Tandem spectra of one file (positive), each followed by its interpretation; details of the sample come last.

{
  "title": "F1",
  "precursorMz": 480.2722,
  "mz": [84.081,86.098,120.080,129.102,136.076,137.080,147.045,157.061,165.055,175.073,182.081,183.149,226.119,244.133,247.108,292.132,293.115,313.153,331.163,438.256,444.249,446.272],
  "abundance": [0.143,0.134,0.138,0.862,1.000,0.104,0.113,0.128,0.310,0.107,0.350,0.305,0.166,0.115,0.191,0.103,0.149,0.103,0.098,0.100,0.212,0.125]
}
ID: Mass differences fit 2 H2O to 444.249. By mass alone: 157.061 C6H9N2O3+, 120.080 C8H10N+, 84.081 C5H10N+. Formula: undetermined. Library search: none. tR 3.5 min.

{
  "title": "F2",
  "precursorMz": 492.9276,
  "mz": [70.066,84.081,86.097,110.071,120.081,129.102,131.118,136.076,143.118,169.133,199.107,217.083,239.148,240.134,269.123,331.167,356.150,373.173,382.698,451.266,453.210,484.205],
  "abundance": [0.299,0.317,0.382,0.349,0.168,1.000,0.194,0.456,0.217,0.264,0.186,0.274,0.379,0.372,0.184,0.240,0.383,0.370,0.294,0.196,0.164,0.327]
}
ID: By mass alone: 169.133 C9H17N2O+, 136.076 C8H10NO+, 129.102 C6H13N2O+, 110.071 C5H8N3+, 84.081 C5H10N+. Formula: undetermined. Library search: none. tR 3.0 min.

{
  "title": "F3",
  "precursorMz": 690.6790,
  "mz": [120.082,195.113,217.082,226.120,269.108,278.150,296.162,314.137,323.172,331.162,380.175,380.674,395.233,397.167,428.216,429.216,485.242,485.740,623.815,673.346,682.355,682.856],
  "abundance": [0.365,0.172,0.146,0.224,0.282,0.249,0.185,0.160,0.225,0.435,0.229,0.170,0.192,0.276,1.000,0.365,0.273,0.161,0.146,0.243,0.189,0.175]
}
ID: Formula: undetermined. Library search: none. tR 3.5 min.

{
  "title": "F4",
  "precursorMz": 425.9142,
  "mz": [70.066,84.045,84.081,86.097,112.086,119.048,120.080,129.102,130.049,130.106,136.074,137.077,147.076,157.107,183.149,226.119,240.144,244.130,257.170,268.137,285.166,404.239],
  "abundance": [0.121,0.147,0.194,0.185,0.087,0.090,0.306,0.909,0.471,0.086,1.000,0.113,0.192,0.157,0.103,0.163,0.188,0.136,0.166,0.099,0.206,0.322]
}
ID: By mass alone: 130.049 C5H8NO3+, 129.102 C6H13N2O+, 112.086 C5H10N3+, 84.081 C5H10N+. Formula: undetermined. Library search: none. tR 3.3 min.

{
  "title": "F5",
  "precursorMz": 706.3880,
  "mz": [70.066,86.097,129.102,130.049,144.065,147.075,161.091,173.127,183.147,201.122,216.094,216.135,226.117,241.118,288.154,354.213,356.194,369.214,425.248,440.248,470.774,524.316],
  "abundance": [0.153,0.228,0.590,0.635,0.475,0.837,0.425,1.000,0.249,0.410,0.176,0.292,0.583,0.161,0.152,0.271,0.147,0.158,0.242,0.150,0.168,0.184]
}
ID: By mass alone: 144.065 C6H10NO3+, 130.049 C5H8NO3+, 129.102 C6H13N2O+. Formula: undetermined. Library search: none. tR 3.6 min.

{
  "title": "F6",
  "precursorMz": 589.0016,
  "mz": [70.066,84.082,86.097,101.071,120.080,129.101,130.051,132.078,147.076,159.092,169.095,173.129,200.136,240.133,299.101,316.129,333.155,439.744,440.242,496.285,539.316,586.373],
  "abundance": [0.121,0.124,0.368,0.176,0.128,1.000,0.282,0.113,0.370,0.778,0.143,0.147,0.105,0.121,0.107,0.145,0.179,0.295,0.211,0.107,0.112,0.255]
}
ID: By mass alone: 147.076 C5H11N2O3+, 120.080 C8H10N+, 101.071 C4H9N2O+, 86.097 C5H12N+. Formula: undetermined. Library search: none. tR 3.6 min.

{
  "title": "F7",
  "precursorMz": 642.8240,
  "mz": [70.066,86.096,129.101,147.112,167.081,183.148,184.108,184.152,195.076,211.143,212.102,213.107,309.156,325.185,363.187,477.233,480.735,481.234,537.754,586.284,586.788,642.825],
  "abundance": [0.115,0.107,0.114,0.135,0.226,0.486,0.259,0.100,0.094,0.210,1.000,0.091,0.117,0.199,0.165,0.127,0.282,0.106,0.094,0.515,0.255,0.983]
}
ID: By mass alone: 167.081 C8H11N2O2+, 86.096 C5H12N+. Formula: undetermined. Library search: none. tR 2.9 min.

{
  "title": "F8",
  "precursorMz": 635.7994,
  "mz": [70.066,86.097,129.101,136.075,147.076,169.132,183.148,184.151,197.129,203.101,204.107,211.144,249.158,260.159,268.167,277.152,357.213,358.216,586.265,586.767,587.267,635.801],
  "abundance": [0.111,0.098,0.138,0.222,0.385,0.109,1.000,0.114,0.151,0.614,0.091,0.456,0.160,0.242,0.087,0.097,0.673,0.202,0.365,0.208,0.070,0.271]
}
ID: By mass alone: 147.076 C5H11N2O3+, 136.075 C8H10NO+. Formula: undetermined. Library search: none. tR 3.1 min.

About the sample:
Organism: Mus musculus
Instrument: impact
Study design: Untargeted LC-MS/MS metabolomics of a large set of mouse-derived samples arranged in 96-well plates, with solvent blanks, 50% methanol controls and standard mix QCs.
Method: C18 RP-UHPLC, Bruker Maxis Impact, positive mode LC-MS/MS
MassIVE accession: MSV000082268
